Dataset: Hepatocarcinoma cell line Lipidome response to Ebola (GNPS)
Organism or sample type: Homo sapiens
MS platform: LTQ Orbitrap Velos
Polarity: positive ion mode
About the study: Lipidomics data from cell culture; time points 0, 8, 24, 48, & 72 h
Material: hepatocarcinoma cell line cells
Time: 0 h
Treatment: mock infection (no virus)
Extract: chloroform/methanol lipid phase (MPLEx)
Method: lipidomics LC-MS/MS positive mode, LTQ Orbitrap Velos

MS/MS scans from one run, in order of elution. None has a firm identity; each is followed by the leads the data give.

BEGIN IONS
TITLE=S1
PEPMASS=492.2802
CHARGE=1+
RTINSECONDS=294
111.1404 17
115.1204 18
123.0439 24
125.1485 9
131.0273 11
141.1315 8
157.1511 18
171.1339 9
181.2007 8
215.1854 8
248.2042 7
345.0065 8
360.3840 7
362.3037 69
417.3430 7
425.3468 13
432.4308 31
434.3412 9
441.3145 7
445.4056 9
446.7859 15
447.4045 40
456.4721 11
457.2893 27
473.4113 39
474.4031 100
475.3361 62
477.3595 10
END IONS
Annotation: Ion formula probably C23H42NO10+. A better scan would help confirm this. Much of the strong signal is not assigned to this ion.

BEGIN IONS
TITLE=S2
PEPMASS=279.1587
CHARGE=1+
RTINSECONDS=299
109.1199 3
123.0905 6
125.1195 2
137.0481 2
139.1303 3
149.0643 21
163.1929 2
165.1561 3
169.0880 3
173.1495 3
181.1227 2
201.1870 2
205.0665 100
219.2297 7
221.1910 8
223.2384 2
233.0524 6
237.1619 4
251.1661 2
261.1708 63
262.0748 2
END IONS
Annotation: Ion formula probably C16H23O4+. A better scan would help confirm this. Much of the strong signal is not assigned to this ion.

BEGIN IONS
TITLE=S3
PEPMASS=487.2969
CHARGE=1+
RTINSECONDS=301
319.1094 18 C17H20O4P+
375.1721 100 C21H28O4P+
431.2346 14 C25H36O4P+
END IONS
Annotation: [M+H]+ of C29H43O4P; best candidate, uncertain: CC(C)(C)c1cc2c(c(C(C)(C)C)c1)OP(=O)(O)Oc1c(cc(C(C)(C)C)cc1C(C)(C)C)C2. Likely class: Organic phosphoric acids and derivatives.
Possible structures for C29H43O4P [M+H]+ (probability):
0.54 CC(C)(C)c1cc2c(c(C(C)(C)C)c1)OP(=O)(O)Oc1c(cc(C(C)(C)C)cc1C(C)(C)C)C2
0.04 CC(C)(C)c1ccc2c(C(C)(C)C)c1Cc1c(C(C)(C)C)ccc(c1C(C)(C)C)OP(=O)(O)O2
0.04 COP1(=O)Oc2c(cc(C(C)(C)C)cc2C(C)(C)C)-c2cc(C(C)(C)C)cc(C(C)(C)C)c2O1
0.04 CC(C)(C)c1cc2c(c(C(C)(C)C)c1)Cc1c(cc(C(C)(C)C)cc1C(C)(C)C)OP(=O)(O)O2
0.34 not listed

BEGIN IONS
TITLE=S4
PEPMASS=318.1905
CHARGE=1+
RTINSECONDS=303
95.0852 7 C7H11+
97.0646 46 C6H9O+
99.0439 100 C5H7O2+
99.0802 3
101.0596 14 C5H9O2+
109.0648 6 C7H9O+
109.1017 4 C8H13+
111.0434 5 C6H7O2+
111.0802 5 C7H11O+
113.0595 12 C6H9O2+
115.0753 39 C6H11O2+
123.0805 10 C8H11O+
125.0602 5 C7H9O2+
125.0964 2
127.0757 6 C7H11O2+
137.0967 4
141.0915 8 C8H13O2+
142.0997 3
143.0695 3
145.0495 5 C6H9O4+
149.0943 2
155.0697 3
157.0859 45 C8H13O3+
165.0910 2
167.1078 3
169.0851 6 C9H13O3+
179.1052 2
203.0909 4 C9H15O5+
END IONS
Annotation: C15H28NO6+; most likely C15H24O6 as [M+NH4]+. No structure assigned.
Possible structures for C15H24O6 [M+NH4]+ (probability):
0.11 CC=COC1C(C2COC(C)(C)O2)OC2OC(C)(C)OC21
0.89 not listed

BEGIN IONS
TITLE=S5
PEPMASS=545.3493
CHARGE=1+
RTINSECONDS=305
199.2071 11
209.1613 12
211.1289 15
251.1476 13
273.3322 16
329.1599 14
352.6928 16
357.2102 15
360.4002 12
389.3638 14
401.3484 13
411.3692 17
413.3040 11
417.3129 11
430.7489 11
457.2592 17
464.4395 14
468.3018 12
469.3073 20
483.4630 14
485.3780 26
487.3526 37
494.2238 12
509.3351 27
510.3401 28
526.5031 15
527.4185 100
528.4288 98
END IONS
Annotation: Ion formula probably C29H53O7S+. Much of the strong signal is not assigned to this ion.

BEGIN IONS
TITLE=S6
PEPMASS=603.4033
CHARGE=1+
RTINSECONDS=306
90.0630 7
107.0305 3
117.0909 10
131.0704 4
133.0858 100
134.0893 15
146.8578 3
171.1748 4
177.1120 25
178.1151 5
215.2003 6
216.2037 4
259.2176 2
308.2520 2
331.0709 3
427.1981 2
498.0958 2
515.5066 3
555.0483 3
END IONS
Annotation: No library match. Formula: undetermined. Low-mass fragments fit 133.0858 C6H13O3+, 117.0909 C6H13O2+.

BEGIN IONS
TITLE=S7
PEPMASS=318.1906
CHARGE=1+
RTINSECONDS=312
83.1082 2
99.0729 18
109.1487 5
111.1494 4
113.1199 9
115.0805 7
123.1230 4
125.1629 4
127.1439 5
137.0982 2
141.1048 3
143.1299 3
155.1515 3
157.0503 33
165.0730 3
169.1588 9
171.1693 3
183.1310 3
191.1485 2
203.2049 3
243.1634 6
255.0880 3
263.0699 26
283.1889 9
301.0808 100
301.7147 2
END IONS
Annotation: The ion is C15H28NO6+. A better scan would help confirm this. Much of the strong signal is not assigned to this ion.

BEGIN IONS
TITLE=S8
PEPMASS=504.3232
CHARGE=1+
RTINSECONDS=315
319.1089 6 C17H20O4P+
375.1721 100 C21H28O4P+
431.2345 63 C25H36O4P+
487.2975 18 C29H44O4P+
END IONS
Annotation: Ion formula probably C29H47NO4P+.
Possible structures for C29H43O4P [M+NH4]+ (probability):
0.47 CC(C)(C)c1cc2c(c(C(C)(C)C)c1)OP(=O)(O)Oc1c(cc(C(C)(C)C)cc1C(C)(C)C)C2
0.53 not listed

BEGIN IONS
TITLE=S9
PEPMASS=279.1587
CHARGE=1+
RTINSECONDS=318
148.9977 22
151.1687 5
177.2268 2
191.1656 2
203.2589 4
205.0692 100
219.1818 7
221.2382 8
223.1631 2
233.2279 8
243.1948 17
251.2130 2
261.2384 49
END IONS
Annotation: The ion is C16H23O4+. A better scan would help confirm this. Much of the strong signal is not assigned to this ion.

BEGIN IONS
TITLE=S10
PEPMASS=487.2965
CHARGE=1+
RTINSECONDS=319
319.1094 18 C17H20O4P+
375.1721 100 C21H28O4P+
431.2346 13 C25H36O4P+
END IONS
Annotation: [M+H]+ of C29H43O4P; best candidate, uncertain: CC(C)(C)c1cc2c(c(C(C)(C)C)c1)OP(=O)(O)Oc1c(cc(C(C)(C)C)cc1C(C)(C)C)C2.
Possible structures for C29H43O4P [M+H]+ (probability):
0.54 CC(C)(C)c1cc2c(c(C(C)(C)C)c1)OP(=O)(O)Oc1c(cc(C(C)(C)C)cc1C(C)(C)C)C2
0.04 CC(C)(C)c1ccc2c(C(C)(C)C)c1Cc1c(C(C)(C)C)ccc(c1C(C)(C)C)OP(=O)(O)O2
0.04 COP1(=O)Oc2c(cc(C(C)(C)C)cc2C(C)(C)C)-c2cc(C(C)(C)C)cc(C(C)(C)C)c2O1
0.04 CC(C)(C)c1cc2c(c(C(C)(C)C)c1)Cc1c(cc(C(C)(C)C)cc1C(C)(C)C)OP(=O)(O)O2
0.34 not listed

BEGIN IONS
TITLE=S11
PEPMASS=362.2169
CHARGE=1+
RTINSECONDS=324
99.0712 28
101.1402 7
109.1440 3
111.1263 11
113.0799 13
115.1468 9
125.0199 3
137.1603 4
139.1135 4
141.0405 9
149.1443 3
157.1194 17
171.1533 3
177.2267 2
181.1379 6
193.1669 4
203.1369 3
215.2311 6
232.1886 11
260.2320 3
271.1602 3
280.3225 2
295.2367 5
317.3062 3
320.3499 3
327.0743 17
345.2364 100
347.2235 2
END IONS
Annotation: The ion is C17H32NO7+. A better scan would help confirm this. Much of the strong signal is not assigned to this ion.

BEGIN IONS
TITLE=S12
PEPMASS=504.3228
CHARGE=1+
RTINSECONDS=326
319.1087 8 C17H20O4P+
375.1719 100 C21H28O4P+
431.2345 61 C25H36O4P+
487.2971 16 C29H44O4P+
END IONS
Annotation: Ion formula probably C29H47NO4P+.
Possible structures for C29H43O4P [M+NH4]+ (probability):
0.47 CC(C)(C)c1cc2c(c(C(C)(C)C)c1)OP(=O)(O)Oc1c(cc(C(C)(C)C)cc1C(C)(C)C)C2
0.53 not listed

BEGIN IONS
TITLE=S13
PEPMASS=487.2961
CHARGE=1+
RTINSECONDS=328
319.1091 18 C17H20O4P+
375.1719 100 C21H28O4P+
431.2343 14 C25H36O4P+
END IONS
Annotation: [M+H]+ of C29H43O4P; best candidate, uncertain: CC(C)(C)c1cc2c(c(C(C)(C)C)c1)OP(=O)(O)Oc1c(cc(C(C)(C)C)cc1C(C)(C)C)C2.
Possible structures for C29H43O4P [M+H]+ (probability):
0.54 CC(C)(C)c1cc2c(c(C(C)(C)C)c1)OP(=O)(O)Oc1c(cc(C(C)(C)C)cc1C(C)(C)C)C2
0.04 CC(C)(C)c1ccc2c(C(C)(C)C)c1Cc1c(C(C)(C)C)ccc(c1C(C)(C)C)OP(=O)(O)O2
0.04 COP1(=O)Oc2c(cc(C(C)(C)C)cc2C(C)(C)C)-c2cc(C(C)(C)C)cc(C(C)(C)C)c2O1
0.04 CC(C)(C)c1cc2c(c(C(C)(C)C)c1)Cc1c(cc(C(C)(C)C)cc1C(C)(C)C)OP(=O)(O)O2
0.34 not listed

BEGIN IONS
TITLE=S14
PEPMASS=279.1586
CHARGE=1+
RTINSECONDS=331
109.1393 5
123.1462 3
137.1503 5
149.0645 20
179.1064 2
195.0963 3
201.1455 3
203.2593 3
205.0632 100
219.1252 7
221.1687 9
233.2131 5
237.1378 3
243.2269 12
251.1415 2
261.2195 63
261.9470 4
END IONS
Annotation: Ion formula probably C16H23O4+. A better scan would help confirm this. Much of the strong signal is not assigned to this ion.

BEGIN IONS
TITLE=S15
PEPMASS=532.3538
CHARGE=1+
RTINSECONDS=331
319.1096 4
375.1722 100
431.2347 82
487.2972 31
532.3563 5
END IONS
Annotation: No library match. Ranked ion formulas (unconfirmed): C31H51NO4P+ (100% of fragment height). Precursor loses C2H7N to 487.2972.

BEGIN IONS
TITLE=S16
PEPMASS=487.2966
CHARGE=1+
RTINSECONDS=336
319.1093 19 C17H20O4P+
375.1721 100 C21H28O4P+
431.2345 14 C25H36O4P+
END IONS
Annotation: [M+H]+ of C29H43O4P; best candidate, uncertain: CC(C)(C)c1cc2c(c(C(C)(C)C)c1)OP(=O)(O)Oc1c(cc(C(C)(C)C)cc1C(C)(C)C)C2.
Possible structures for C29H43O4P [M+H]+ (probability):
0.54 CC(C)(C)c1cc2c(c(C(C)(C)C)c1)OP(=O)(O)Oc1c(cc(C(C)(C)C)cc1C(C)(C)C)C2
0.04 CC(C)(C)c1ccc2c(C(C)(C)C)c1Cc1c(C(C)(C)C)ccc(c1C(C)(C)C)OP(=O)(O)O2
0.04 COP1(=O)Oc2c(cc(C(C)(C)C)cc2C(C)(C)C)-c2cc(C(C)(C)C)cc(C(C)(C)C)c2O1
0.04 CC(C)(C)c1cc2c(c(C(C)(C)C)c1)Cc1c(cc(C(C)(C)C)cc1C(C)(C)C)OP(=O)(O)O2
0.34 not listed

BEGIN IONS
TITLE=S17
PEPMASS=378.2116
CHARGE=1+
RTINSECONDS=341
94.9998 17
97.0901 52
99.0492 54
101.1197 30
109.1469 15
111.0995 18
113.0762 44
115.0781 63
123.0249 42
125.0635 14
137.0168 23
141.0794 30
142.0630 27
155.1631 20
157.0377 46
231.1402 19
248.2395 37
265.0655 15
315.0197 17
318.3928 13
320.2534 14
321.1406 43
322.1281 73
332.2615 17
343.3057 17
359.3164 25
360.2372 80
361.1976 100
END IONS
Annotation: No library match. Formula: undetermined.

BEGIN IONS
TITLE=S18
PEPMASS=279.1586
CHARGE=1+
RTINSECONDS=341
95.0853 7 C7H11+
109.1010 11 C8H13+
121.1009 11 C9H13+
123.0803 11 C8H11O+
123.1170 11 C9H15+
125.0972 6
135.1167 6 C10H15+
137.0963 23 C9H13O+
139.1117 10 C9H15O+
149.0234 100 C8H5O3+
149.1323 8 C11H17+
151.1120 9 C10H15O+
151.1488 6 C11H19+
163.1118 8 C11H15O+
165.1283 5 C11H17O+
177.1272 9 C12H17O+
191.1060 5 C12H15O2+
191.1429 5 C13H19O+
193.1587 10 C13H21O+
203.1803 9
219.1753 10
221.1537 5 C14H21O2+
221.1897 5
233.1545 6 C15H21O2+
243.1384 6 C16H19O2+
261.1494 9 C16H21O3+
261.2210 20
279.1576 57 C16H23O4+ (precursor)
END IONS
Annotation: C16H23O4+; most likely C16H22O4 as [M+H]+. No structure assigned. Likely class: Benzene and substituted derivatives.
Possible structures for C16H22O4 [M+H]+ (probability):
0.28 Dibutyl phthalate, CCCCOC(=O)c1ccccc1C(=O)OCCCC
0.09 Octyl hydrogen phthalate, CCCCCCCCOC(=O)c1ccccc1C(=O)O
0.08 MEHP, CCCCC(CC)COC(=O)c1ccccc1C(=O)O
0.05 Diisobutyl phthalate, CC(C)COC(=O)c1ccccc1C(=O)OCC(C)C
0.50 not listed

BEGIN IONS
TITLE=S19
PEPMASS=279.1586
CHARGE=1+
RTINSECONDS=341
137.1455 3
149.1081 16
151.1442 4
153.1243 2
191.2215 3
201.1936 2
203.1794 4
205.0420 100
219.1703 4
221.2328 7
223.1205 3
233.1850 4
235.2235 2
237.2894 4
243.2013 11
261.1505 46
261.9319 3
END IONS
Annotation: The ion is C16H23O4+. A better scan would help confirm this. Much of the strong signal is not assigned to this ion.
